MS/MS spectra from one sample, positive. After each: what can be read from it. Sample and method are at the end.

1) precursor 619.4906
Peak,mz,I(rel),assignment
1,217.119,0.05,C12H18NaO2+
2,265.251,0.04,
3,280.257,0.04,
4,291.150,0.04,
5,303.222,0.11,
6,319.225,0.04,
7,320.251,0.06,
8,321.238,1.00,C18H34NaO3+
9,321.744,0.04,
10,322.243,0.34,
11,323.250,0.05,
12,349.229,0.04,
13,395.157,0.04,
14,617.182,0.06,
ID: Composition C36H68NaO6+; not identified further. This scan alone may not settle the call. Estimated probability 0.91. RT = 7.2 min

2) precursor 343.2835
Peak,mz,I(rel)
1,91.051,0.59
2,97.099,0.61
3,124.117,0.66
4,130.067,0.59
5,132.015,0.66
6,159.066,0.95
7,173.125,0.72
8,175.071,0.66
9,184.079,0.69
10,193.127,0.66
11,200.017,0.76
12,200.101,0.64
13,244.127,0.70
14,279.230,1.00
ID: Tentative composition C20H39O4+. Some main peaks are unassigned, so the spectrum may be mixed. RT = 7.2 min

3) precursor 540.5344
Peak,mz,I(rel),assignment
1,85.100,0.10,C6H13+
2,89.055,0.12,
3,169.017,0.10,
4,241.027,0.10,
5,242.223,0.10,
6,242.283,1.00,C16H36N+
7,243.286,0.25,
8,247.124,0.12,
9,252.175,0.11,
10,265.164,0.12,
11,343.214,0.12,
12,351.242,0.09,
13,371.216,0.09,
14,401.171,0.11,
ID: Tentative composition C34H70NO3+. Estimated probability 0.61. RT = 7.2 min

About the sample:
Organism listed for the study: Homo sapiens
MS platform: maXis
Preparation in this study: Sputum-derived communities cultured in tubes, sectioned by depth, extracted with solvent; LC-MS/MS on a Bruker maXis.
Material: sputum culture section
Project: 3D WinCF Tubes
